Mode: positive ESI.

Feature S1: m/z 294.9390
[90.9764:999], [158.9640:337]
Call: Reads as inorganic or metal-containing ion. tR 11.5 min.

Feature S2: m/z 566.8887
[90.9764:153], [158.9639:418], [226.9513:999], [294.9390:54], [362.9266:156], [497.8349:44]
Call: Reads as inorganic or metal-containing ion. tR 11.7 min.

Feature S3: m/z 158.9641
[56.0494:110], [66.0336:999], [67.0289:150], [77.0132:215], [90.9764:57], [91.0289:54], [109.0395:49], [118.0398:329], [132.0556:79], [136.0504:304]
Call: No formula scored well. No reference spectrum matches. tR 11.8 min.

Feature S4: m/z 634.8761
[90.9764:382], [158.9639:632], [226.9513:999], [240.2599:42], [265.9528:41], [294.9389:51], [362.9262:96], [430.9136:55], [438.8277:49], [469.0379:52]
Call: Reads as inorganic or metal-containing ion. tR 12.2 min.

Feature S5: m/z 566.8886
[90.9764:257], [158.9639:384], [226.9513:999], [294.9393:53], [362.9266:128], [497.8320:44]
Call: Reads as inorganic or metal-containing ion. tR 12.2 min.

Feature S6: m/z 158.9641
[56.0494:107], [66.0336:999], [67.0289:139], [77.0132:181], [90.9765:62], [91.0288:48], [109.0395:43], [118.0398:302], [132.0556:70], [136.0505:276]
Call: No formula scored well. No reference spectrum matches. tR 12.2 min.

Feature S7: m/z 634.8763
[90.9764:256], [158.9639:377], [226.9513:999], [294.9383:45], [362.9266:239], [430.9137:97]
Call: Reads as inorganic or metal-containing ion. tR 12.8 min.

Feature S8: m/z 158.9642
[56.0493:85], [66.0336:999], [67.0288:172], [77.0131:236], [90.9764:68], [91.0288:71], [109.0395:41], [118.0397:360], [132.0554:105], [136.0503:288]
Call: No formula scored well. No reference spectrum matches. tR 13.0 min.

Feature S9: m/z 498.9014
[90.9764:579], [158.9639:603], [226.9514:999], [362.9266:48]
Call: Probably not a sample metabolite as such: salt cluster ion, C7H3O10F6Na6+. tR 13.1 min.

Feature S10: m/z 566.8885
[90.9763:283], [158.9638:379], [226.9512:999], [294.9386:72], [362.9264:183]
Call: Reads as inorganic or metal-containing ion. tR 13.1 min.

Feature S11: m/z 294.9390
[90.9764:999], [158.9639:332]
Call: Reads as inorganic or metal-containing ion. tR 13.4 min.

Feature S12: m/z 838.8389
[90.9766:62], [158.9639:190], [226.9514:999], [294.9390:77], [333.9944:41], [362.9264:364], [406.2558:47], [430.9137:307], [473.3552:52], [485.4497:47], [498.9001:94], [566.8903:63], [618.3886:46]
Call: Probably not a sample metabolite as such: salt cluster ion, C12H8O20F6Na11+. tR 13.4 min.

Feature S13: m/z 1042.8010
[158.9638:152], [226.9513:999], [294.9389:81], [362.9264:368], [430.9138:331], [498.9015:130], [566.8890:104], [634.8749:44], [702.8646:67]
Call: Probably not a sample metabolite as such: salt cluster ion, C15H13O28F3Na15+. tR 13.9 min.

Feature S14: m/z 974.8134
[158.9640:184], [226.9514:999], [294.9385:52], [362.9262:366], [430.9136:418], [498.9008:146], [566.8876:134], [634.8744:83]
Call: Probably not a sample metabolite as such: salt cluster ion, C14H10O24F6Na13+. tR 13.9 min.

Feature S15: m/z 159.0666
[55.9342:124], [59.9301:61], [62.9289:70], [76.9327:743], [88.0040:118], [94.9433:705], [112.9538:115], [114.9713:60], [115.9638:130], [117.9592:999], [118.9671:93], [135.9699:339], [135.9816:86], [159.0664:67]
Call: Best ion formula, uncertain: C8H7N4+. Possibly formed in the source. Much of the strong signal is not assigned to this ion. tR 14.0 min.

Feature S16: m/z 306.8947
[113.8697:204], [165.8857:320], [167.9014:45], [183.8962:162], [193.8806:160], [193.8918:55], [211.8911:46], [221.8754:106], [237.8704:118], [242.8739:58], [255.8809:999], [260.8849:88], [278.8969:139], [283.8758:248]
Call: Reads as inorganic or metal-containing ion. tR 14.0 min.

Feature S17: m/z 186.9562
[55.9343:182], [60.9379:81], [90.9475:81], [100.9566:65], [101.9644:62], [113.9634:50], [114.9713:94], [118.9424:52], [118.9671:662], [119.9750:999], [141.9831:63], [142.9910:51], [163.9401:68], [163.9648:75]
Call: Reads as inorganic or metal-containing ion. tR 14.2 min.

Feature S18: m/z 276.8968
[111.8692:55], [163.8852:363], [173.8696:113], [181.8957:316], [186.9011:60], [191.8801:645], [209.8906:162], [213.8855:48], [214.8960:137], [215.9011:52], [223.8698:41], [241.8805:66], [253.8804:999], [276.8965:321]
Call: Reads as inorganic or metal-containing ion. tR 14.2 min.

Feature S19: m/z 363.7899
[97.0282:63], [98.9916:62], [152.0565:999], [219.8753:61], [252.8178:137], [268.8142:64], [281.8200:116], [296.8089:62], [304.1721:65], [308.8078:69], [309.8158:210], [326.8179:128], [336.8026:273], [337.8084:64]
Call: Reads as inorganic or metal-containing ion. A better scan would help confirm this. tR 14.3 min.

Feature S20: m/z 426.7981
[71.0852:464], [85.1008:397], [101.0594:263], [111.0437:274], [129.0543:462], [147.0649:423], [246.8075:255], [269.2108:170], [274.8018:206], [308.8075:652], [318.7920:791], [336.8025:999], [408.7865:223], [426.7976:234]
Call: Reads as inorganic or metal-containing ion. tR 14.5 min.

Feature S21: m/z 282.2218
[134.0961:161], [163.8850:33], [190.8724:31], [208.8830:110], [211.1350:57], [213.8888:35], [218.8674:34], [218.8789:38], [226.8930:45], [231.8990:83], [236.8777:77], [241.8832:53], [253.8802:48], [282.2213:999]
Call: Best ion formula, uncertain: C20H28N+. tR 14.7 min.

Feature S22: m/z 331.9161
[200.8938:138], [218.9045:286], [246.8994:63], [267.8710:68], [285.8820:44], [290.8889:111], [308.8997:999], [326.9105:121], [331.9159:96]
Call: Reads as inorganic or metal-containing ion. tR 14.8 min.

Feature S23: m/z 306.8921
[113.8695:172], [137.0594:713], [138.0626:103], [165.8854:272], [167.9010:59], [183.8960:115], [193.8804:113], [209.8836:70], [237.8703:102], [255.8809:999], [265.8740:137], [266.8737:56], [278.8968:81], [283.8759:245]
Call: Reads as inorganic or metal-containing ion. tR 14.9 min.

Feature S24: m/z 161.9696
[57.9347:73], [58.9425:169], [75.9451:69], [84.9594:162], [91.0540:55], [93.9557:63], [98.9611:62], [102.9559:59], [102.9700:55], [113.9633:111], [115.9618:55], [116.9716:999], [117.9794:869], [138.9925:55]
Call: Reads as inorganic or metal-containing ion. tR 15.2 min.

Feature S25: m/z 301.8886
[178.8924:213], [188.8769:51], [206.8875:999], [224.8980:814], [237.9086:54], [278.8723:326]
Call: Reads as inorganic or metal-containing ion. tR 15.3 min.

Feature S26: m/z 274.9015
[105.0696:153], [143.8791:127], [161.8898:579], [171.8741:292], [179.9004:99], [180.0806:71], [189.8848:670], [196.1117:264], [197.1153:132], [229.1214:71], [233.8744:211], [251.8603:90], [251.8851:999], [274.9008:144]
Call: Reads as inorganic or metal-containing ion. tR 15.3 min.

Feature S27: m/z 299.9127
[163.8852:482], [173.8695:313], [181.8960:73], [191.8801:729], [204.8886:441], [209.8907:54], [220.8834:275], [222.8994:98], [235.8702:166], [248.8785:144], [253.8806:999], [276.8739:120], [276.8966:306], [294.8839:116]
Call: Reads as inorganic or metal-containing ion. tR 15.6 min.

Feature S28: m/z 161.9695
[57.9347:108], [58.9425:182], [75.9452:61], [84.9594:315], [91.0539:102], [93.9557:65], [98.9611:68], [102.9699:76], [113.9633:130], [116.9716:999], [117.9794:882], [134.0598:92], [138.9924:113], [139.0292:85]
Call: Reads as inorganic or metal-containing ion. tR 15.8 min.

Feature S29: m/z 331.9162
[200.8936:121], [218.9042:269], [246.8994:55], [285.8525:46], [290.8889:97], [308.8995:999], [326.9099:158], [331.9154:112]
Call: Reads as inorganic or metal-containing ion. tR 16.0 min.

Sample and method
Acquired on: Orbitrap Fusion Lumos
This injection: run type: pooled QC; method: positive mode, MS2, Orbitrap Fusion Lumos
Data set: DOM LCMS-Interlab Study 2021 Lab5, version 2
